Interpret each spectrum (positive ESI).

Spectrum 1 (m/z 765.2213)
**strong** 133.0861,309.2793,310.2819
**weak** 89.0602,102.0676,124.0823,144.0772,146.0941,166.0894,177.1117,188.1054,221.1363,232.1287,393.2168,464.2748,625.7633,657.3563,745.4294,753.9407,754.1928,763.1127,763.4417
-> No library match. No confident formula. By mass alone: 133.0861 C6H13O3+, 89.0602 C4H9O2+. Possible markers: 133.0861 (polyethylene glycol unit). It comes off at 372 s.

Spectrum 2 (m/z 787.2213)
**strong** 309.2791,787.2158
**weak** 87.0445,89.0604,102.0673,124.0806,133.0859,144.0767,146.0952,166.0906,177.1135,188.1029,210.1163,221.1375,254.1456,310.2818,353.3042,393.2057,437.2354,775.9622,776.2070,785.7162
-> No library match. No confident formula. By mass alone: 144.0767 C5H10N3O2+, 133.0859 C6H13O3+, 89.0604 C4H9O2+, 87.0445 C4H7O2+. Possible markers: 133.0859 (polyethylene glycol unit), 89.0604 (polyethylene glycol unit). It comes off at 371 s.

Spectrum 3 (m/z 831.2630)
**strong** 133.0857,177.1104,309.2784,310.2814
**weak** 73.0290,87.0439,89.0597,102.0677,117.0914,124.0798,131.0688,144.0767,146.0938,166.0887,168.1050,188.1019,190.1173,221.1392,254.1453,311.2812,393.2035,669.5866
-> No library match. No confident formula. By mass alone: 144.0767 C5H10N3O2+, 133.0857 C6H13O3+, 89.0597 C4H9O2+. Possible markers: 133.0857 (polyethylene glycol unit). It comes off at 368 s.

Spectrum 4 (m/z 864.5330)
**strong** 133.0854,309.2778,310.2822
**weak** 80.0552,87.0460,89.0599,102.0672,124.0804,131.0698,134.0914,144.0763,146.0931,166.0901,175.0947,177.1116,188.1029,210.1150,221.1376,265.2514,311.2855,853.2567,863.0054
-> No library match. No confident formula. By mass alone: 144.0763 C5H10N3O2+, 89.0599 C4H9O2+. It comes off at 367 s.

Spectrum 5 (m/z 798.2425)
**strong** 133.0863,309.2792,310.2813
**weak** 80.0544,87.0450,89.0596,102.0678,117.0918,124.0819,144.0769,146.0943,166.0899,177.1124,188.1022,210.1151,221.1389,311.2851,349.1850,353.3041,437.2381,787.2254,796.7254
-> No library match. No confident formula. By mass alone: 144.0769 C5H10N3O2+, 133.0863 C6H13O3+, 89.0596 C4H9O2+. Possible markers: 133.0863 (polyethylene glycol unit). It comes off at 370 s.

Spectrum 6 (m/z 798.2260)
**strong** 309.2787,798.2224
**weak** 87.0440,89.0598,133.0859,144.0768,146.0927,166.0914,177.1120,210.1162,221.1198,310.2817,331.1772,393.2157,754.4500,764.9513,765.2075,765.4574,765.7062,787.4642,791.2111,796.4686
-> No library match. No confident formula. By mass alone: 146.0927 C5H12N3O2+, 144.0768 C5H10N3O2+, 133.0859 C6H13O3+, 89.0598 C4H9O2+, 87.0440 C4H7O2+. Possible markers: 133.0859 (polyethylene glycol unit), 89.0598 (polyethylene glycol unit). It comes off at 371 s.

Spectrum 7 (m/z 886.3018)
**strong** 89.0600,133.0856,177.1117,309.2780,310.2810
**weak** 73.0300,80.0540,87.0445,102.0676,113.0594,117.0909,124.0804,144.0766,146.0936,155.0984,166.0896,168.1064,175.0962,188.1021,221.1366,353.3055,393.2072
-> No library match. No confident formula. By mass alone: 144.0766 C5H10N3O2+, 89.0600 C4H9O2+, 87.0445 C4H7O2+. Possible markers: 89.0600 (polyethylene glycol unit). It comes off at 365 s.

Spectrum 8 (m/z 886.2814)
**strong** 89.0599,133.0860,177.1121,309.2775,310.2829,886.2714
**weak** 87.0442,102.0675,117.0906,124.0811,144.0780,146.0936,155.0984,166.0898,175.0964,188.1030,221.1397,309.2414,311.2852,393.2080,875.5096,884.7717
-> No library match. No confident formula. By mass alone: 133.0860 C6H13O3+, 89.0599 C4H9O2+, 87.0442 C4H7O2+. Possible markers: 133.0860 (polyethylene glycol unit), 89.0599 (polyethylene glycol unit). It comes off at 366 s.

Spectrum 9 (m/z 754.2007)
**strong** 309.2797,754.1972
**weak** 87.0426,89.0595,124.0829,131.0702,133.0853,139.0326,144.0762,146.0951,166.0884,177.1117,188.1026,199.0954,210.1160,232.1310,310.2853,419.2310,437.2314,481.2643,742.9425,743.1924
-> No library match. No confident formula. By mass alone: 144.0762 C5H10N3O2+, 89.0595 C4H9O2+. Possible markers: 89.0595 (polyethylene glycol unit). It comes off at 373 s.

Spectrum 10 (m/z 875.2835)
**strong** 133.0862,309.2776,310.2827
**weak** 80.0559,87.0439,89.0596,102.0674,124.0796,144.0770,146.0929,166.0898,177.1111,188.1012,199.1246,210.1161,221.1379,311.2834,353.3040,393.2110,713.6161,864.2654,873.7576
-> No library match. No confident formula. By mass alone: 144.0770 C5H10N3O2+, 133.0862 C6H13O3+, 89.0596 C4H9O2+. Possible markers: 133.0862 (polyethylene glycol unit). It comes off at 366 s.

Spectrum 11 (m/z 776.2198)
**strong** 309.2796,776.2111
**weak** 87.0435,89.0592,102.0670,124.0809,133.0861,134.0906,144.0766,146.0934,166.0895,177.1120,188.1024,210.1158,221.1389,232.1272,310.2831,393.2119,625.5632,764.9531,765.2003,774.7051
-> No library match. No confident formula. By mass alone: 144.0766 C5H10N3O2+, 133.0861 C6H13O3+, 89.0592 C4H9O2+. Possible markers: 133.0861 (polyethylene glycol unit). It comes off at 371 s.

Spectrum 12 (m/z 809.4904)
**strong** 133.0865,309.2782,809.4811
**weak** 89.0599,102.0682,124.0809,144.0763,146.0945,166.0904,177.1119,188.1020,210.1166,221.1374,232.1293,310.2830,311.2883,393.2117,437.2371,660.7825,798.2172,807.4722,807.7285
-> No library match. No confident formula. By mass alone: 144.0763 C5H10N3O2+, 133.0865 C6H13O3+, 89.0599 C4H9O2+. Possible markers: 133.0865 (polyethylene glycol unit), 89.0599 (polyethylene glycol unit). It comes off at 369 s.

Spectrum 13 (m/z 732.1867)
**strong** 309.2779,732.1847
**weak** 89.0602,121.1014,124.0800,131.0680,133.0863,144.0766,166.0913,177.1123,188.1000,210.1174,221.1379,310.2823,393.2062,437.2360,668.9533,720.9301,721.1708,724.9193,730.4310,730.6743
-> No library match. No confident formula. By mass alone: 144.0766 C5H10N3O2+, 133.0863 C6H13O3+, 121.1014 C9H13+, 89.0602 C4H9O2+. Possible markers: 133.0863 (polyethylene glycol unit). It comes off at 374 s.

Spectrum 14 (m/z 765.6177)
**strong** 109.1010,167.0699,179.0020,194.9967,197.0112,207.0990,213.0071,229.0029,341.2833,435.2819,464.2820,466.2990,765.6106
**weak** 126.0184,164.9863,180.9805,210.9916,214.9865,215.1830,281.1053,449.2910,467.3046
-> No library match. No confident formula. By mass alone: 126.0184 C5H4NO3+, 109.1010 C8H13+. It comes off at 537 s.

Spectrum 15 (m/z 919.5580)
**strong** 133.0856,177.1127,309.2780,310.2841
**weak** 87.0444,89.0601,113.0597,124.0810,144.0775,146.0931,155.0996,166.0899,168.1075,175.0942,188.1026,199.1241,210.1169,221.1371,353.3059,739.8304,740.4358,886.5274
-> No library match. No confident formula. By mass alone: 113.0597 C6H9O2+, 89.0601 C4H9O2+, 87.0444 C4H7O2+. It comes off at 365 s.

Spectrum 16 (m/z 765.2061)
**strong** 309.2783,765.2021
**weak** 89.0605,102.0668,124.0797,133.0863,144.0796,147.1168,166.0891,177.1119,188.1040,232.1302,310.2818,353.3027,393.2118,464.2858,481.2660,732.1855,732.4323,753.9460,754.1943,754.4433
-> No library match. No confident formula. By mass alone: 147.1168 C11H15+, 133.0863 C6H13O3+. Possible markers: 133.0863 (polyethylene glycol unit). It comes off at 372 s.
